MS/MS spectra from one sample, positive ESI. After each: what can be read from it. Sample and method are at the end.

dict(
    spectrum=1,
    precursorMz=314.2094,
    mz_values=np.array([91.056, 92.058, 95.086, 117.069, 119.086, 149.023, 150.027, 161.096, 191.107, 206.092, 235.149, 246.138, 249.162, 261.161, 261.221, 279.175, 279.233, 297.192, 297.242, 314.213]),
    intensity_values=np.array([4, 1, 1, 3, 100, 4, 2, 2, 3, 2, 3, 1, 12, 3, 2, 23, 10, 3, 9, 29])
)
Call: By mass alone: 119.086 C9H11+. Tentative formulas, best first: C20H28NO2+, score 0.36. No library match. Retention time: 77 s.

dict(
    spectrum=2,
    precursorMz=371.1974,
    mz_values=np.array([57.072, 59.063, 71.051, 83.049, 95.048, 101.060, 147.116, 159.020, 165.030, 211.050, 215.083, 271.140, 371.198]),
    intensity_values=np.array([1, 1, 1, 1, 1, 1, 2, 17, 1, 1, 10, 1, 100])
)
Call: Reads as metal adduct ion. Retention time: 77 s.

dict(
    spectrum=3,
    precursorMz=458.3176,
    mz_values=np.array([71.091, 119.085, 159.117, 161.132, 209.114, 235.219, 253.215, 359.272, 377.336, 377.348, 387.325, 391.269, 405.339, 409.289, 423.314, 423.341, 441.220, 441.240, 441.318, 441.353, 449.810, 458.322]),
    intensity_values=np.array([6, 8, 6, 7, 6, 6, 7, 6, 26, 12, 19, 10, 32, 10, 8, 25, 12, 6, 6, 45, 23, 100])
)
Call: By mass alone: 161.132 C12H17+, 159.117 C12H15+, 119.085 C9H11+. Formula: undetermined. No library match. Retention time: 78 s.

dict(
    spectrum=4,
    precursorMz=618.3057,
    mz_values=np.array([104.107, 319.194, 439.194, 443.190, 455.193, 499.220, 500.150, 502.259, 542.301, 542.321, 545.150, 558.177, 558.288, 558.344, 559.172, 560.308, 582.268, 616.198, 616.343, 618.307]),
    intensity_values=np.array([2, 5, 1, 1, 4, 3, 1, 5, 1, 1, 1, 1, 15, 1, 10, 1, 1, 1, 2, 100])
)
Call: Losses from the precursor: C2H4O2 to 558.288. By mass alone: 104.107 C5H14NO+. Formula: undetermined. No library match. Retention time: 78 s.

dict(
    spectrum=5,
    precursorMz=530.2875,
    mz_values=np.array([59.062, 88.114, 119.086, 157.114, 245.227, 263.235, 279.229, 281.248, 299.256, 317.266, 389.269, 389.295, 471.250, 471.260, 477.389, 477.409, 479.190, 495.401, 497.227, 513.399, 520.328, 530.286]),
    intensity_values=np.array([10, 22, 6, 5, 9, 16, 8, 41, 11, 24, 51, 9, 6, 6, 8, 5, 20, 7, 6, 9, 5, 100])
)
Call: Losses from the precursor: C2H8NO4P to 389.269. By mass alone: 119.086 C9H11+. Formula: undetermined. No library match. Retention time: 80 s.

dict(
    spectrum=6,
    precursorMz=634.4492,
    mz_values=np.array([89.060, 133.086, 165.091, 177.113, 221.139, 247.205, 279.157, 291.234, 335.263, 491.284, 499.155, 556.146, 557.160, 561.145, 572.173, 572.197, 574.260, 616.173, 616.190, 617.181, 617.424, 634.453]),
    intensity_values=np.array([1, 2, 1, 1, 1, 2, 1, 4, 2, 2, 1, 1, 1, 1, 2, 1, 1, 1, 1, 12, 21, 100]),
    annotation=["C4H9O2+", "C6H13O3+", "", "C8H17O4+", "", "C17H27O+", "", "", "", "C24H43O10+", "", "", "", "", "", "", "", "", "", "", "C33H61O10+ loss of NH3", "precursor"]
)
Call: Best ion formula, uncertain: C33H64NO10+. This scan alone may not settle the call. Retention time: 81 s.

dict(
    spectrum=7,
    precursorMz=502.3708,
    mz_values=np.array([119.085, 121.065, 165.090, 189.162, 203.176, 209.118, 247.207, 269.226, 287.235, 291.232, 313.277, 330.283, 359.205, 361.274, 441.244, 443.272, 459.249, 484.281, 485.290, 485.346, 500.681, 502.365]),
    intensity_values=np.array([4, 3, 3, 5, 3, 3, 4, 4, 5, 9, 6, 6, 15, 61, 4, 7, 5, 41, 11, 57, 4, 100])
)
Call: Losses from the precursor: NH3 to 485.346. By mass alone: 121.065 C8H9O+, 119.085 C9H11+. Formula: undetermined. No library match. Retention time: 87 s.

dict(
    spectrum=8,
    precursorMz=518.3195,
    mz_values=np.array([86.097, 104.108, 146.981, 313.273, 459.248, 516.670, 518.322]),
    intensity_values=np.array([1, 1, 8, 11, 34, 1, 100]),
    annotation=["", "", "C2H5NaO4P+", "C19H37O3+", "C21H41NaO7P+ loss of C3H9N", "", "precursor"]
)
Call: Tentatively the lipid LPC 16:0 (C24H50NO7P, [M+Na]+). Retention time: 87 s.

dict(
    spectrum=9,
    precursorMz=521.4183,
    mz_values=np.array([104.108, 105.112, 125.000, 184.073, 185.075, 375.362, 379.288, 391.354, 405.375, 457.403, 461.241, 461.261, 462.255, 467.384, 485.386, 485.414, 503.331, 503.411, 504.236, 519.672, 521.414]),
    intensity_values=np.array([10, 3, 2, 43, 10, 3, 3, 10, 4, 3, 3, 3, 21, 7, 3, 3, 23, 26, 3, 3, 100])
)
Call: Losses from the precursor: H2O to 503.411. By mass alone: 104.108 C5H14NO+. Formula: undetermined. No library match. Retention time: 92 s.

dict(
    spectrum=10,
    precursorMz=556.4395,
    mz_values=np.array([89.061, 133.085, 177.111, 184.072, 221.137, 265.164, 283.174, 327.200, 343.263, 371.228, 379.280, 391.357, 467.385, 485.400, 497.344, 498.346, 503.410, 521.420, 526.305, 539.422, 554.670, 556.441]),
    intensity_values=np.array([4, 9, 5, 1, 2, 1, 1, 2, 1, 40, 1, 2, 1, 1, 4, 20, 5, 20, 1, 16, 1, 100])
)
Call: Tentatively Octaethylene glycol monododecyl ether, CCCCCCCCCCCCOCCOCCOCCOCCOCCOCCOCCOCCO or a related isomer (C28H58O9, [M+NH4]+). Retention time: 95 s.

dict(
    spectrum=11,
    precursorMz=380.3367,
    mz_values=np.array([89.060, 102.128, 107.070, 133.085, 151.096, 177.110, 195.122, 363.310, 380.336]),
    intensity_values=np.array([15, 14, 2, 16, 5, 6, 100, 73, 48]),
    annotation=["", "", "", "", "C6H15O4+", "", "C8H19O5+", "C20H43O5+ loss of NH3", "precursor"]
)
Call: [M+NH4]+ of C20H42O5; probably 3,6,9,12-Tetraoxatetracosan-1-ol, CCCCCCCCCCCCOCCOCCOCCOCCO or a near isomer. Retention time: 105 s.
Chance of each structure for C20H42O5 [M+NH4]+: 0.79 3,6,9,12-Tetraoxatetracosan-1-ol, CCCCCCCCCCCCOCCOCCOCCOCCO; 0.04 2-[2-[2-[2-(3-methylundecoxy)ethoxy]ethoxy]ethoxy]ethanol, CCCCCCCCC(C)CCOCCOCCOCCOCCO; 0.17 other

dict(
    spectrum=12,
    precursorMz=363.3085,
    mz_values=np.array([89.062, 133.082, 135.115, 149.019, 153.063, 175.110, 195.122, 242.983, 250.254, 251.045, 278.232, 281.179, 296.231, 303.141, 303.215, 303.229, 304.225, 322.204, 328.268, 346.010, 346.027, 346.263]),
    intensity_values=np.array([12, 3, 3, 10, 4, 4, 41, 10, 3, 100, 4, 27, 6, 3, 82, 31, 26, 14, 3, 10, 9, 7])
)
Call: Composition C20H43O5+; not identified further. This scan alone may not settle the call. Much of the strong signal is not assigned to this ion. Retention time: 110 s.

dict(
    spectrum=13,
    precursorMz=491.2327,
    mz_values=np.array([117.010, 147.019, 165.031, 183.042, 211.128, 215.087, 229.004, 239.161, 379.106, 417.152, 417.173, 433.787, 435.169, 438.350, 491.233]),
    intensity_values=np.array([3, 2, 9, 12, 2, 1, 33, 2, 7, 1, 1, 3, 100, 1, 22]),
    annotation=["", "", "C5H10O4P+", "", "", "", "", "", "C15H25O7P2+", "", "", "", "C19H33O7P2+ loss of C4H8", "", "precursor"]
)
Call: Best ion formula, uncertain: C23H41O7P2+. Retention time: 110 s.

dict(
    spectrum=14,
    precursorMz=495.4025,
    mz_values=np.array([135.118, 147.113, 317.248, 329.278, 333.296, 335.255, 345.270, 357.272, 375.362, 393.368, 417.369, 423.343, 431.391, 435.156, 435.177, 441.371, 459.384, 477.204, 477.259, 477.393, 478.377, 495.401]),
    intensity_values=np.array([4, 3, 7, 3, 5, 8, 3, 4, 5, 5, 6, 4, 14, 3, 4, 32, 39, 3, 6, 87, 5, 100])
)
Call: Losses from the precursor: H2O to 477.393, 2 H2O to 459.384, 3 H2O to 441.371. Formula: undetermined. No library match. Retention time: 110 s.

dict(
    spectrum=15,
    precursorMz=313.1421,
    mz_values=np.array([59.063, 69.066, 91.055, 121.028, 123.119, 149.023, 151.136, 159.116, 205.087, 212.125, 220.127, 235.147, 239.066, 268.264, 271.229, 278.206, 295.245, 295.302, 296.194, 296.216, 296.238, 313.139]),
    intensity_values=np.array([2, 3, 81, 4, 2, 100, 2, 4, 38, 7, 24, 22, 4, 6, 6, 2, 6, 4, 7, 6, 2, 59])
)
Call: Tentative formulas, best first: C19H21O4+, score 0.77. Assuming C19H21O4+: main product ions: 235.147 C18H19+, 205.087 C12H13O3+, 149.023 C8H5O3+, 91.055 C7H7+. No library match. Retention time: 112 s.

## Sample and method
Organism or sample type: Homo sapiens
Method: reversed-phase LC-MS positive mode QTOF
Material: plasma
Clinical group: normoglycemic
Neuropathy: absent
Dataset: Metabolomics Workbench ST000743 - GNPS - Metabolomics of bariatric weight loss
Keywords: Metabolomics Workbench, ST000743, MS analysis
